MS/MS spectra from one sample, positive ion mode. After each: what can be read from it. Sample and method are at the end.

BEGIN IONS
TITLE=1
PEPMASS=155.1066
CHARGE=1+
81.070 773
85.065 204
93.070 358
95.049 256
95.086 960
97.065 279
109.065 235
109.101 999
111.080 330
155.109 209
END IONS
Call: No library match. Formula: undetermined. Neutral losses: CH2O2 to 109.101, C2H6O to 109.065, C2H4O2 to 95.086. RT = 2.0 min

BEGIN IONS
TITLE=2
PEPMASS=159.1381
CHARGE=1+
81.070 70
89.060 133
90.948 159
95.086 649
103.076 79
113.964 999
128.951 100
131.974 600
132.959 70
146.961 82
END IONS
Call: Likely formula C9H18O2 ([M+H]+, ion C9H19O2+). Some main peaks are unassigned, so the spectrum may be mixed. RT = 2.0 min

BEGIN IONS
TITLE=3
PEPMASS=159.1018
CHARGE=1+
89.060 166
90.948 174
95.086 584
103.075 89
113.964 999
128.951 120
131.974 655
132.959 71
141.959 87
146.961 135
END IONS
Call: Likely formula C8H14O3 ([M+H]+, ion C8H15O3+). Some main peaks are unassigned, so the spectrum may be mixed. RT = 2.1 min

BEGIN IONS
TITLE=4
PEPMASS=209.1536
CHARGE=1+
81.070 156 C6H9+ (C7H12O2 lost)
87.045 90 C4H7O2+ (C9H14 lost)
95.086 174 C7H11+ (C6H10O2 lost)
105.033 335 C7H5O+ (C6H16O lost)
107.085 145 C8H11+ (C5H10O2 lost)
109.101 161 C8H13+ (C5H8O2 lost)
149.060 172
165.094 114
192.105 105
209.154 999 C13H21O2+ precursor
END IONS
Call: Best ion formula, uncertain: C13H21O2+. RT = 2.1 min

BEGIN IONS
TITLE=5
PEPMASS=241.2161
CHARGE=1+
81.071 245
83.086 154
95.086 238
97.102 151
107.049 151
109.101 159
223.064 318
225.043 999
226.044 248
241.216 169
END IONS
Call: Likely formula C15H28O2 ([M+H]+, ion C15H29O2+). Some main peaks are unassigned, so the spectrum may be mixed. RT = 2.1 min

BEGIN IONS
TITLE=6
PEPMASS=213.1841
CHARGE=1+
81.071 619 C6H9+ (C7H16O2 lost)
83.086 445 C6H11+ (C7H14O2 lost)
93.071 389 C7H9+ (C6H16O2 lost)
95.086 999 C7H11+ (C6H14O2 lost)
109.101 623 C8H13+ (C5H12O2 lost)
121.102 489
135.117 466 C10H15+ (C3H10O2 lost)
141.002 558
187.028 472
195.138 529
END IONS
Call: Likely formula C13H24O2 ([M+H]+, ion C13H25O2+). RT = 2.1 min

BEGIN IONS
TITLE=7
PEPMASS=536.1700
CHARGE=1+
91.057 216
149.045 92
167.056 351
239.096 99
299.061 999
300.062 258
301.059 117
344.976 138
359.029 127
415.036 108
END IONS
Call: Reads as siloxane background ion. RT = 2.2 min

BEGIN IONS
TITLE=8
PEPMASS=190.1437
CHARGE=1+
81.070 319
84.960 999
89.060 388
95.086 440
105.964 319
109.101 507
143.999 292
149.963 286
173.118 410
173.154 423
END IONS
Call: Likely formula C9H16O3 ([M+NH4]+, ion C9H20NO3+). Some main peaks are unassigned, so the spectrum may be mixed. RT = 2.2 min

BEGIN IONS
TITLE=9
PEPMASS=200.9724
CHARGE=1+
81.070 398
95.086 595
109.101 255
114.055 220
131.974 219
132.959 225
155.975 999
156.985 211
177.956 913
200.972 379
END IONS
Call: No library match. Formula: undetermined. RT = 2.2 min

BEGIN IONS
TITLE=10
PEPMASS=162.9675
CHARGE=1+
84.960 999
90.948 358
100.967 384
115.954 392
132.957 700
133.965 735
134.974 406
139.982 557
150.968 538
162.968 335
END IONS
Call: Reads as inorganic or metal-containing ion. RT = 2.2 min

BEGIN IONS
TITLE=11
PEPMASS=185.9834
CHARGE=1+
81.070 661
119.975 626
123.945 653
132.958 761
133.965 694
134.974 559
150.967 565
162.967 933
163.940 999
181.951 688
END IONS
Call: Reads as inorganic or metal-containing ion. RT = 2.2 min

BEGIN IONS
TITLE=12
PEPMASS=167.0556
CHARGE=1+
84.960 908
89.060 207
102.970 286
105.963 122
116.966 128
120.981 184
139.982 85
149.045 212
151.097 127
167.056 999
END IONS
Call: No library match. Formula: undetermined. Neutral losses: H2O to 149.045. Fragments with one fitting formula: 89.060 C4H9O2+. Often a marker: 89.060 (polyethylene glycol unit); isomers are possible. RT = 2.3 min

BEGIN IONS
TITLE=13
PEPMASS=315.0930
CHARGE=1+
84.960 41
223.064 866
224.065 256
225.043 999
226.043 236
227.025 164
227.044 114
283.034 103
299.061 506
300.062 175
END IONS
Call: Reads as siloxane background ion. RT = 2.3 min

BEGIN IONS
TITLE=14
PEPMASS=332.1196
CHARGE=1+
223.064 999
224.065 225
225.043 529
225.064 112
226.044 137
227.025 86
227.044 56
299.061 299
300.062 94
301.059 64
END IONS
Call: Reads as siloxane background ion. RT = 2.3 min

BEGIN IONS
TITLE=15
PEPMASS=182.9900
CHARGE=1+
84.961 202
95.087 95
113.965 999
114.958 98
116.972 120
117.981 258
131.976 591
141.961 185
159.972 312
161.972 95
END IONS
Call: Reads as inorganic or metal-containing ion. RT = 2.3 min

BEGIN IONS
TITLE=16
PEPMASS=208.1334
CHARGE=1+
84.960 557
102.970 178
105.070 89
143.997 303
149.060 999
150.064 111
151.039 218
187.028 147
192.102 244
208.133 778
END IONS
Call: Best ion formula, uncertain: C12H18NO2+. RT = 2.4 min

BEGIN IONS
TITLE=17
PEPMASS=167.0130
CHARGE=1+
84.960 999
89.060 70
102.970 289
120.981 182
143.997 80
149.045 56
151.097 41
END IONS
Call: Reads as inorganic or metal-containing ion. RT = 2.4 min

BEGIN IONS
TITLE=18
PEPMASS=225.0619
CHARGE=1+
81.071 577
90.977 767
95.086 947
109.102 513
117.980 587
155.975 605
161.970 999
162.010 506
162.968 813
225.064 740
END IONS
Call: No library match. Formula: undetermined. RT = 2.4 min

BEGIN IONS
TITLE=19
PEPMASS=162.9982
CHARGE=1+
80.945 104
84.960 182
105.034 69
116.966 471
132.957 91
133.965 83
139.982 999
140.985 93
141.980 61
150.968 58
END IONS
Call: Reads as inorganic or metal-containing ion. RT = 2.5 min

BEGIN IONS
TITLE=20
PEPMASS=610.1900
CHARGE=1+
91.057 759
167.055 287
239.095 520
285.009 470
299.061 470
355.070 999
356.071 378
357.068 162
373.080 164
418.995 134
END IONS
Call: Reads as siloxane background ion. RT = 2.5 min

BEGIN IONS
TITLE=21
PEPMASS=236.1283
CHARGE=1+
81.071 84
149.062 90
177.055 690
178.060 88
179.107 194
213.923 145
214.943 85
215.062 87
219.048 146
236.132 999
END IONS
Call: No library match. Formula candidates: C13H18NO3+ 0.38. Neutral losses: C3H9N to 177.055. Fragments with one fitting formula: 81.071 C6H9+. RT = 2.5 min

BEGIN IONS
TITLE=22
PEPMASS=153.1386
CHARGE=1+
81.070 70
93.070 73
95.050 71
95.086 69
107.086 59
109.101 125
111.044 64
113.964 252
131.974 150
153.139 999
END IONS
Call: Best ion formula, uncertain: C9H17N2+. RT = 2.5 min

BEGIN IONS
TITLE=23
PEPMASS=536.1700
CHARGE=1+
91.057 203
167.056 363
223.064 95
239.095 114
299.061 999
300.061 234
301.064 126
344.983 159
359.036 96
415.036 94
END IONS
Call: Reads as siloxane background ion. RT = 2.6 min

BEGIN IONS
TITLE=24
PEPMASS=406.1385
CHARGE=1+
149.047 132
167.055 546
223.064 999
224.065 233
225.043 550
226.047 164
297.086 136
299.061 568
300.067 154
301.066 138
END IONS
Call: Reads as siloxane background ion. RT = 2.6 min

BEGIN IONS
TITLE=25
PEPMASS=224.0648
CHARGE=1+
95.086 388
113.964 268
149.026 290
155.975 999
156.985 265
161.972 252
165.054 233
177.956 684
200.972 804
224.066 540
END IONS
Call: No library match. Formula: undetermined. RT = 2.6 min

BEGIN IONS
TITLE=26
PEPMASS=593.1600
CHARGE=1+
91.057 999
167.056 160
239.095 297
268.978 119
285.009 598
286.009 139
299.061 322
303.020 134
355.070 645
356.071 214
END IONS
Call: Reads as siloxane background ion. RT = 2.6 min

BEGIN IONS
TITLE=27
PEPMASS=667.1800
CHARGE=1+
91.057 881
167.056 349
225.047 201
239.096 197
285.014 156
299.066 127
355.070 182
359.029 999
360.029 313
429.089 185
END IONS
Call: Reads as siloxane background ion. RT = 2.7 min

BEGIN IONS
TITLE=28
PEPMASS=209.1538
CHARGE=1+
81.071 143 C6H9+ (C7H12O2 lost)
84.961 116
95.086 192 C7H11+ (C6H10O2 lost)
105.034 243 C7H5O+ (C6H16O lost)
107.087 145 C8H11+ (C5H10O2 lost)
109.103 154 C8H13+ (C5H8O2 lost)
149.060 286
153.093 106
187.028 217
209.154 999 C13H21O2+ precursor
END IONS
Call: Best ion formula, uncertain: C13H21O2+. RT = 2.7 min.
Structure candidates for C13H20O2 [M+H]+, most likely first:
  CC(=O)C=CC12OC1(C)CCCC2(C)C 0.30
  CC1CC=C2C(C)(C)CC(=O)CC2(C)O1 0.05
  something else 0.65

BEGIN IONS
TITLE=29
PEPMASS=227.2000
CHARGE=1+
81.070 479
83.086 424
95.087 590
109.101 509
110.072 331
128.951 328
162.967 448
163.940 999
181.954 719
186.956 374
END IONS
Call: Likely formula C14H26O2 ([M+H]+, ion C14H27O2+). Some main peaks are unassigned, so the spectrum may be mixed. RT = 2.7 min

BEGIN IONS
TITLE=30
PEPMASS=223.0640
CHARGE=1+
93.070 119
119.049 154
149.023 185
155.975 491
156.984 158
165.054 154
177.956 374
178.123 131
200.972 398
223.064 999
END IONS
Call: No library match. Formula: undetermined. RT = 2.7 min

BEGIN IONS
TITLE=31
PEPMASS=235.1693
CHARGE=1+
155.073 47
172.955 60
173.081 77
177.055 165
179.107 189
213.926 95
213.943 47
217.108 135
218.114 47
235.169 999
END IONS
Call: Composition C13H24NaO2+; not identified further. This ion alone may not settle the call. RT = 2.7 min

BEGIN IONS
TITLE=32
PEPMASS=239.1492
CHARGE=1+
89.060 999 C4H9O2+ (C6H14O4 lost)
90.977 141
95.086 143 C7H11+ (C3H12O6 lost)
103.039 212 C4H7O3+ (C6H16O3 lost)
105.034 211 C7H5O+ (C3H18O5 lost)
109.101 111 C8H13+ (C2H10O6 lost)
121.101 103 C9H13+ (CH10O6 lost)
133.086 462 C6H13O3+ (C4H10O3 lost)
163.075 210
225.043 163
END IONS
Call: Likely formula C10H22O6 ([M+H]+, ion C10H23O6+). RT = 2.9 min.
Structure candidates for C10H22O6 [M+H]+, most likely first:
  pentaethylene glycol, OCCOCCOCCOCCOCCO 0.43
  something else 0.57

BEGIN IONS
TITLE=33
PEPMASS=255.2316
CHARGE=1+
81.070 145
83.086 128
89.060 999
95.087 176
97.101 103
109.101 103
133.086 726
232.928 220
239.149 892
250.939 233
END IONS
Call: Composition C16H31O2+; not identified further. This scan alone may not settle the call. Some main peaks are unassigned, so the spectrum may be mixed. RT = 2.9 min

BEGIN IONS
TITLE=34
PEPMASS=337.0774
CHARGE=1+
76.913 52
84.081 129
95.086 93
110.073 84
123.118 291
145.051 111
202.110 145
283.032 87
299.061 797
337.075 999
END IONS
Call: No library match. Formula: undetermined. Fragments with one fitting formula: 123.118 C9H15+, 95.086 C7H11+, 84.081 C5H10N+. Often a marker: 84.081 (lysine or pipecolate immonium); isomers are possible. RT = 3.0 min

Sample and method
Acquired on: Q Exactive
This injection: run type: blank
Study: hair follicles propimycin detection
Keywords: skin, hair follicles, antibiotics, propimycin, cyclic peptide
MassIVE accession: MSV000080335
